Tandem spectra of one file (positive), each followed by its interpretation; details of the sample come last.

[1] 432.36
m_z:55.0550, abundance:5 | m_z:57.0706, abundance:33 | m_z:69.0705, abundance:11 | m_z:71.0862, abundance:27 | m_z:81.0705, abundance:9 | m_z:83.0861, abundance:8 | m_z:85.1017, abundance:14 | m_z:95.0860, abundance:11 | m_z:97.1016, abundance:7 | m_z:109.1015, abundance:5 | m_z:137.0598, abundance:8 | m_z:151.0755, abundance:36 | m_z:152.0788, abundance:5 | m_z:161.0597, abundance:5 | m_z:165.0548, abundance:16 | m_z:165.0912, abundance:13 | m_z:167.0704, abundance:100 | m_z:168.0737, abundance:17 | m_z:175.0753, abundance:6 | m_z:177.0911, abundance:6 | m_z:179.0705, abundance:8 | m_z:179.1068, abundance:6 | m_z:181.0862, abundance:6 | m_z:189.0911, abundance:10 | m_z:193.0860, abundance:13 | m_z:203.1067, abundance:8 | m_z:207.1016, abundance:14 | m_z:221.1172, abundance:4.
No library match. No confident formula. By mass alone: 109.1015 C8H13+, 97.1016 C7H13+, 95.0860 C7H11+, 85.1017 C6H13+, 83.0861 C6H11+, 81.0705 C6H9+, 71.0862 C5H11+, 69.0705 C5H9+, 57.0706 C4H9+. tR 545 s.

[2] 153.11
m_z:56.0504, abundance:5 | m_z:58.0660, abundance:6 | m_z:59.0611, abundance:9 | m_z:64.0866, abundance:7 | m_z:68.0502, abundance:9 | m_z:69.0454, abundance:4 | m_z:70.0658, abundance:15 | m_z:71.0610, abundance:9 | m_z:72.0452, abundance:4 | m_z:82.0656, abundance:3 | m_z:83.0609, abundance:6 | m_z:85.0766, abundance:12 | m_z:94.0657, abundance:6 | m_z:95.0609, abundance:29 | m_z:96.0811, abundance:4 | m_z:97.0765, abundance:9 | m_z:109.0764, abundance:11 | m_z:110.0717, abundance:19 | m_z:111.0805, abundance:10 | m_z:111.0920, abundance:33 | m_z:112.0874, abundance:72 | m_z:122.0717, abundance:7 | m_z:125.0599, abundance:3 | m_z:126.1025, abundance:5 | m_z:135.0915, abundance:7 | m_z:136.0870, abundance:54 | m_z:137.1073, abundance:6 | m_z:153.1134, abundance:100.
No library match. No confident formula. By mass alone: 85.0766 C4H9N2+, 71.0610 C3H7N2+, 70.0658 C4H8N+, 59.0611 C2H7N2+, 58.0660 C3H8N+, 56.0504 C3H6N+. Commonly read as 70.0658 (proline immonium), though other structures fit. tR 545 s.

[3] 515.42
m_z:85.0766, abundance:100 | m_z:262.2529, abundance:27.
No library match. No confident formula. By mass alone: 85.0766 C4H9N2+. tR 546 s.

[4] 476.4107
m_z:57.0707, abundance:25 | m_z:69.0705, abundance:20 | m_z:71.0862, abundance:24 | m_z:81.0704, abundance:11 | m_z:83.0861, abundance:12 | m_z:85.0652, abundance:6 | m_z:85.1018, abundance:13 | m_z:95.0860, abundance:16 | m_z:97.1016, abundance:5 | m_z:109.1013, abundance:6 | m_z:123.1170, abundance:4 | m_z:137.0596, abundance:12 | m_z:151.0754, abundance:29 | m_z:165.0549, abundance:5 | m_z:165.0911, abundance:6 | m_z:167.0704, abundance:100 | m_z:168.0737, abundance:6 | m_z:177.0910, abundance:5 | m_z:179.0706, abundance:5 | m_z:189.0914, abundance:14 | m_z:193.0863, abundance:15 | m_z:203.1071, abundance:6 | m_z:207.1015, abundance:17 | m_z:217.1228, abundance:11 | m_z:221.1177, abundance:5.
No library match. No confident formula. By mass alone: 109.1013 C8H13+, 97.1016 C7H13+, 95.0860 C7H11+, 85.1018 C6H13+, 83.0861 C6H11+, 81.0704 C6H9+, 71.0862 C5H11+, 69.0705 C5H9+, 57.0707 C4H9+. tR 546 s.

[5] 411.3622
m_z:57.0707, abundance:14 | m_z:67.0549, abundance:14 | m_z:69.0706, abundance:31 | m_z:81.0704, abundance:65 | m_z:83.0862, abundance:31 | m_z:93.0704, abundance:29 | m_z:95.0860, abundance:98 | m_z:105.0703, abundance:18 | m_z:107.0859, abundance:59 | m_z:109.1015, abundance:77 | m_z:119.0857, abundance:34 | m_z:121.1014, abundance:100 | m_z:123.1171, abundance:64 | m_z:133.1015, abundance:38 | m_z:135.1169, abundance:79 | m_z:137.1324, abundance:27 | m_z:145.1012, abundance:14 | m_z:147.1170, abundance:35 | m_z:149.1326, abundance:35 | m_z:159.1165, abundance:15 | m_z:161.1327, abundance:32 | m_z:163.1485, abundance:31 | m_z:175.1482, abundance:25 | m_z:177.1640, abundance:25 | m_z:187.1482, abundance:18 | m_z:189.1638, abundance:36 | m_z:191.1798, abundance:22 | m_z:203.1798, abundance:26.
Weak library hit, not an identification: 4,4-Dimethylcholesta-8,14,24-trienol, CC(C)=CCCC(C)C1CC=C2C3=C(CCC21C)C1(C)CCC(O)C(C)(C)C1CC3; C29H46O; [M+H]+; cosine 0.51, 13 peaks. No confident formula. By mass alone: 163.1485 C12H19+, 137.1324 C10H17+, 119.0857 C9H11+, 109.1015 C8H13+, 107.0859 C8H11+, 105.0703 C8H9+, 95.0860 C7H11+, 93.0704 C7H9+, 83.0862 C6H11+, 81.0704 C6H9+, 69.0706 C5H9+, 67.0549 C5H7+, 57.0707 C4H9+. tR 551 s.

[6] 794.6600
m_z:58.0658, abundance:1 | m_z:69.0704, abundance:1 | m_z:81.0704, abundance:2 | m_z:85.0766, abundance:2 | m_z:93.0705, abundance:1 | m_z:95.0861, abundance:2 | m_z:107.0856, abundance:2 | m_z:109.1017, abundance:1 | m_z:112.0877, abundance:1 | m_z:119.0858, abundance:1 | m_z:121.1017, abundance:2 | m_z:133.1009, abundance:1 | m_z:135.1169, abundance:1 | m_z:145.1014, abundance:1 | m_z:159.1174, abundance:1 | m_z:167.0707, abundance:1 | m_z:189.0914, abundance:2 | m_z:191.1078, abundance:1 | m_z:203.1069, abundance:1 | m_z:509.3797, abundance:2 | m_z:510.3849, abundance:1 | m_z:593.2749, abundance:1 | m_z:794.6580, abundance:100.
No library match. No confident formula. By mass alone: 119.0858 C9H11+, 109.1017 C8H13+, 107.0856 C8H11+, 95.0861 C7H11+, 93.0705 C7H9+, 85.0766 C4H9N2+, 81.0704 C6H9+, 69.0704 C5H9+, 58.0658 C3H8N+. tR 553 s.

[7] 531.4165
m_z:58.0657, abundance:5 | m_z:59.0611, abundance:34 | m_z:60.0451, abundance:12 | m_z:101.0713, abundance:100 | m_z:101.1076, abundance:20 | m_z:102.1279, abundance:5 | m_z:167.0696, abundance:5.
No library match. No confident formula. By mass alone: 102.1279 C6H16N+, 101.1076 C5H13N2+, 101.0713 C4H9N2O+, 60.0451 C2H6NO+, 59.0611 C2H7N2+. tR 545 s.

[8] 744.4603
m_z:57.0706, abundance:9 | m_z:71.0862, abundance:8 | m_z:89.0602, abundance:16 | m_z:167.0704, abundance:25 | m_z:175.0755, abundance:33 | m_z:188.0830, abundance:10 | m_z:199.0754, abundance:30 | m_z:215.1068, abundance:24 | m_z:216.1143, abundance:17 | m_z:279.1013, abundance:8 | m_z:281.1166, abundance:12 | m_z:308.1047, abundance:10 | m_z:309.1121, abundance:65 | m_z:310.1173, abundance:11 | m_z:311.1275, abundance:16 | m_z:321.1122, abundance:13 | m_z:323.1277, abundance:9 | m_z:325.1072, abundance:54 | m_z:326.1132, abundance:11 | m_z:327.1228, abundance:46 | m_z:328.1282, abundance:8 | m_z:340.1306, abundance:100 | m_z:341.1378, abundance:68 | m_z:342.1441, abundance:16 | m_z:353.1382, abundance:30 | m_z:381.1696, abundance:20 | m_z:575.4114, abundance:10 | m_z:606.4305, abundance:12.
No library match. No confident formula. By mass alone: 89.0602 C4H9O2+, 71.0862 C5H11+, 57.0706 C4H9+. Commonly read as 89.0602 (polyethylene glycol unit), though other structures fit. tR 556 s.

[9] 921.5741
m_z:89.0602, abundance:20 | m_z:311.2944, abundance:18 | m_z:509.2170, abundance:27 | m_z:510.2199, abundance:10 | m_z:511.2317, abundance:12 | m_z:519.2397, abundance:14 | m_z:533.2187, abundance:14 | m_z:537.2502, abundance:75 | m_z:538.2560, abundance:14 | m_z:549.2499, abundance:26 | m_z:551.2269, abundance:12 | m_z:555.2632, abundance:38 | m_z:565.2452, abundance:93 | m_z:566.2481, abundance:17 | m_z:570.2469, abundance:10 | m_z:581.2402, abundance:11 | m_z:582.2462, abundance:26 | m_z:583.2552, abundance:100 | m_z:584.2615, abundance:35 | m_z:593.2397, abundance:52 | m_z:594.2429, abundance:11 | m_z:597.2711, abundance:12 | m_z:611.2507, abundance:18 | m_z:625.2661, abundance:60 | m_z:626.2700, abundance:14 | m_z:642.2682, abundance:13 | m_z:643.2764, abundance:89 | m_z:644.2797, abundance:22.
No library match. No confident formula. By mass alone: 89.0602 C4H9O2+. Commonly read as 89.0602 (polyethylene glycol unit), though other structures fit. tR 547 s.

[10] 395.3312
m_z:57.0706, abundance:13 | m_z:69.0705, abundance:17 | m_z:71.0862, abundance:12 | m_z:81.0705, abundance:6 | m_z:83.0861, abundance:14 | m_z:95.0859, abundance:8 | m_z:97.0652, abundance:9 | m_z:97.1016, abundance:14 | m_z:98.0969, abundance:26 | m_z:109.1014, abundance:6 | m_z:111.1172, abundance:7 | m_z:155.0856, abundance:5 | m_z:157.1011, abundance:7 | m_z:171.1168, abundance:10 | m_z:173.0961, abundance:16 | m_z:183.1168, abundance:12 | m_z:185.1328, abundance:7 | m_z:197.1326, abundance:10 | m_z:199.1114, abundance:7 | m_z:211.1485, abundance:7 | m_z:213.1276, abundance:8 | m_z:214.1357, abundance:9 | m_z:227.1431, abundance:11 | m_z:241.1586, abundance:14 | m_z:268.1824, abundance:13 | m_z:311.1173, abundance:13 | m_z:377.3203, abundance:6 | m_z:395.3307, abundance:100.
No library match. No confident formula. By mass alone: 171.1168 C13H15+, 157.1011 C12H13+, 155.0856 C12H11+, 111.1172 C8H15+, 109.1014 C8H13+, 98.0969 C6H12N+, 97.1016 C7H13+, 95.0859 C7H11+, 83.0861 C6H11+, 81.0705 C6H9+, 71.0862 C5H11+, 69.0705 C5H9+, 57.0706 C4H9+. tR 549 s.

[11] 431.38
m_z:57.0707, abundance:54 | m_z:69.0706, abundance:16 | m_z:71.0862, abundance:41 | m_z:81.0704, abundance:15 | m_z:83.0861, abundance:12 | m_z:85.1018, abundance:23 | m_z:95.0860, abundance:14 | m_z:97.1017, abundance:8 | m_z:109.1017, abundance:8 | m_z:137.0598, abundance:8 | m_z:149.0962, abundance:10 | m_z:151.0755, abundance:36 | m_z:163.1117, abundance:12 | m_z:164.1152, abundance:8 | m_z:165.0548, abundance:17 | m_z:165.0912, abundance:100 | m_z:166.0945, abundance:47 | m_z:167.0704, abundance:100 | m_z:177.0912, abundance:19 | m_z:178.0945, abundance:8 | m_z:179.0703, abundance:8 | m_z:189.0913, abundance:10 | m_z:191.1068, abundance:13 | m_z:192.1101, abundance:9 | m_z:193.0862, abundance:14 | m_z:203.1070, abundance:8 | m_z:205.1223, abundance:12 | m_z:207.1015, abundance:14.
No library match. No confident formula. By mass alone: 109.1017 C8H13+, 97.1017 C7H13+, 95.0860 C7H11+, 85.1018 C6H13+, 83.0861 C6H11+, 81.0704 C6H9+, 71.0862 C5H11+, 69.0706 C5H9+, 57.0707 C4H9+. tR 548 s.

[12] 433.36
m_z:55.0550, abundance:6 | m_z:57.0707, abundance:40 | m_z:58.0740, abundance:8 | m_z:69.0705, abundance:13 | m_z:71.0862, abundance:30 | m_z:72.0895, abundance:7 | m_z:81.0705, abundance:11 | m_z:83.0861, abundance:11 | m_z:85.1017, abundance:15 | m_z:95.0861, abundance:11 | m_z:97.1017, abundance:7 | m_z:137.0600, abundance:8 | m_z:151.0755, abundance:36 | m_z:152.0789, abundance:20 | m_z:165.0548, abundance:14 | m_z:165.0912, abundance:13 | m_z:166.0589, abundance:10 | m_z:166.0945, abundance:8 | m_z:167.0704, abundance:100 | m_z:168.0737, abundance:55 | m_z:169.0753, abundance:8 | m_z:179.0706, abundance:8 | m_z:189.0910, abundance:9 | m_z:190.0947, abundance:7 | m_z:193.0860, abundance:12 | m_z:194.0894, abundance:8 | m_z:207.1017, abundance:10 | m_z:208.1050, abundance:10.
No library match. No confident formula. By mass alone: 97.1017 C7H13+, 95.0861 C7H11+, 85.1017 C6H13+, 83.0861 C6H11+, 81.0705 C6H9+, 71.0862 C5H11+, 69.0705 C5H9+, 57.0707 C4H9+, 55.0550 C4H7+. tR 546 s.

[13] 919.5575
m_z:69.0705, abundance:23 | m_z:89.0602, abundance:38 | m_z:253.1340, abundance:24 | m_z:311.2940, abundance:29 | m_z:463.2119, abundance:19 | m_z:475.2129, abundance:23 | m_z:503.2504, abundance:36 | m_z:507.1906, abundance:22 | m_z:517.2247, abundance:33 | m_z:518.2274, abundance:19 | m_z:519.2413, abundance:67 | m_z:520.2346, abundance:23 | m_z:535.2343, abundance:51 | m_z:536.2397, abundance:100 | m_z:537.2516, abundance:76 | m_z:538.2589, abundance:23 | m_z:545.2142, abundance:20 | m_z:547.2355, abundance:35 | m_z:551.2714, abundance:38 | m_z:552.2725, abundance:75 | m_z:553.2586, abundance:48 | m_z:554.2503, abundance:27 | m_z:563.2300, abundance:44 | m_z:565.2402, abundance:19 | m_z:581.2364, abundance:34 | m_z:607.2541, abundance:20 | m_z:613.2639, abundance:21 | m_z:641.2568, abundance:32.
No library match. No confident formula. By mass alone: 89.0602 C4H9O2+, 69.0705 C5H9+. Commonly read as 89.0602 (polyethylene glycol unit), though other structures fit. tR 555 s.

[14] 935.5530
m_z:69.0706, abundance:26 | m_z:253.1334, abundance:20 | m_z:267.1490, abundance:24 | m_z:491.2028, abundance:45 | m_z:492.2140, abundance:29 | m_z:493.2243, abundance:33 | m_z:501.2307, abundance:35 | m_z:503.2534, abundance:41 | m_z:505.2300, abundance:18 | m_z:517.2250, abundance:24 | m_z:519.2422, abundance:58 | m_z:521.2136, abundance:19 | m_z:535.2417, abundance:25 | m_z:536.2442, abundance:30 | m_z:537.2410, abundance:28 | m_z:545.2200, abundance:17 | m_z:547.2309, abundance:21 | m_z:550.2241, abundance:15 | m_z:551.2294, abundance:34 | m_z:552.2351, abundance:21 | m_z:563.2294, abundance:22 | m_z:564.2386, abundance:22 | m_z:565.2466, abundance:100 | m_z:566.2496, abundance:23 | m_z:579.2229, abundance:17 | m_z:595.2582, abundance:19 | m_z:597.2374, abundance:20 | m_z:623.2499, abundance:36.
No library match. No confident formula. By mass alone: 69.0706 C5H9+. tR 556 s.

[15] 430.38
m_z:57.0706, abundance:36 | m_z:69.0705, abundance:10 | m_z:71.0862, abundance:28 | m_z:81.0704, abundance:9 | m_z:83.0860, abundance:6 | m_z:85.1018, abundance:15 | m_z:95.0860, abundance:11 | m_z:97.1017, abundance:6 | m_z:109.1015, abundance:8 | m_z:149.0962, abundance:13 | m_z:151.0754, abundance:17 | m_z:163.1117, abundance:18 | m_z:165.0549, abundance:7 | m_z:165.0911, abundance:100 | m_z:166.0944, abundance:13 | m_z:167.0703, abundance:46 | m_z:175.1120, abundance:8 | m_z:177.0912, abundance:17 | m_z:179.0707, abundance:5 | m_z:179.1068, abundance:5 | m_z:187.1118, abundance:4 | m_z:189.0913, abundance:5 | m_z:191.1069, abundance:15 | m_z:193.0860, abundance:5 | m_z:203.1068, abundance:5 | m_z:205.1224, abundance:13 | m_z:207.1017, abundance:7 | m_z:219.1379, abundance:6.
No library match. No confident formula. By mass alone: 109.1015 C8H13+, 97.1017 C7H13+, 95.0860 C7H11+, 85.1018 C6H13+, 83.0860 C6H11+, 81.0704 C6H9+, 71.0862 C5H11+, 69.0705 C5H9+, 57.0706 C4H9+. tR 547 s.

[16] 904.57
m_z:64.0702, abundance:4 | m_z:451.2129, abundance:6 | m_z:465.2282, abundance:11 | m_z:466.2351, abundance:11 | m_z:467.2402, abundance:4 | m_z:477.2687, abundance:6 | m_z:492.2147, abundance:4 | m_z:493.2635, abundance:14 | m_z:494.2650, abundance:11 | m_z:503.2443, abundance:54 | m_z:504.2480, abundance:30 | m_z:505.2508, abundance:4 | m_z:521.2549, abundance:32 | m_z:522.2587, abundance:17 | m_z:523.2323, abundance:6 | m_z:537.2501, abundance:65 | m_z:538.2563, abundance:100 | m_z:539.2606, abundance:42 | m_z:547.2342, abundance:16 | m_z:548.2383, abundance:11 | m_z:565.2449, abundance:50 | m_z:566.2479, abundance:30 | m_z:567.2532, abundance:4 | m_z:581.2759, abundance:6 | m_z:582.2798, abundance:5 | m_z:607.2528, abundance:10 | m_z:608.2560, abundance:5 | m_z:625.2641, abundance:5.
[M+H]+ of C55H74N4O7; a weak lead is C=Cc1c(C)c2cc3nc(c4c5nc(cc6[nH]c(cc1[nH]2)c(C)c6CC)C(C)=C5C(=O)OC4(O)C(=O)OC)C(CCC(=O)OCC=C(C)CCCC(C)CCCC(C)CCCC(C)C)C3C or something close to it. Class: Tetrapyrroles and derivatives. The selected precursor is its M+1 isotope peak. tR 555 s.

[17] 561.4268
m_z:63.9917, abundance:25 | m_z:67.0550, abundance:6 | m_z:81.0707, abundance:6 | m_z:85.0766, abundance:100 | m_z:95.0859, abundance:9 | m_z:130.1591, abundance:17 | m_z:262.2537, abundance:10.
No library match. No confident formula. By mass alone: 130.1591 C8H20N+, 95.0859 C7H11+, 85.0766 C4H9N2+, 81.0707 C6H9+, 67.0550 C5H7+. tR 546 s.

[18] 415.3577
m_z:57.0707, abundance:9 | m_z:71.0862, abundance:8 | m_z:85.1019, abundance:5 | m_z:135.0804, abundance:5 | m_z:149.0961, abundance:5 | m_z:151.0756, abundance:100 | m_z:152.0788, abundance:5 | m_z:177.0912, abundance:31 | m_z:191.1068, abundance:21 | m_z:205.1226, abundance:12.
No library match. No confident formula. By mass alone: 71.0862 C5H11+, 57.0707 C4H9+. tR 555 s.

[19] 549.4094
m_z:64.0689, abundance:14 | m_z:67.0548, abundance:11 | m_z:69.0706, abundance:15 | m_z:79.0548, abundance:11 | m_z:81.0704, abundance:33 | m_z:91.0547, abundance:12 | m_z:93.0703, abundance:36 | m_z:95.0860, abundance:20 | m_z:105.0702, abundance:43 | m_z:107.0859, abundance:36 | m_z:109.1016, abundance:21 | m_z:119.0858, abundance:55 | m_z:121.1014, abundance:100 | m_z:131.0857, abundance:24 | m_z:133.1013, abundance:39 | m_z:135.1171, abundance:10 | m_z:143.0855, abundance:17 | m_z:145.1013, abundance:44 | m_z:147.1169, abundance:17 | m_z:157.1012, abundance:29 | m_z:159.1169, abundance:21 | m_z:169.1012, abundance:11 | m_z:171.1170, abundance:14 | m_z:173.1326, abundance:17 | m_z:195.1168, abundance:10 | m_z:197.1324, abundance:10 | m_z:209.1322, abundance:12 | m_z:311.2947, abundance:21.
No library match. No confident formula. By mass alone: 173.1326 C13H17+, 171.1170 C13H15+, 169.1012 C13H13+, 157.1012 C12H13+, 143.0855 C11H11+, 131.0857 C10H11+, 119.0858 C9H11+, 109.1016 C8H13+, 107.0859 C8H11+, 105.0702 C8H9+, 95.0860 C7H11+, 93.0703 C7H9+, 91.0547 C7H7+, 81.0704 C6H9+, 79.0548 C6H7+, 69.0706 C5H9+, 67.0548 C5H7+. tR 544 s.

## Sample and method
Sample origin: Euphorbiaceae
Instrument: Q-Exactive Plus
Preparation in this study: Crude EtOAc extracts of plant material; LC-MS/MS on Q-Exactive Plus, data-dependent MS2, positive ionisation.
Method: Q-Exactive Plus, ddMS2, positive mode
Extract: ethyl acetate
Setting: New Caledonia
Material: plant crude extract
Project: New Caledonian Euphorbiaceae part2
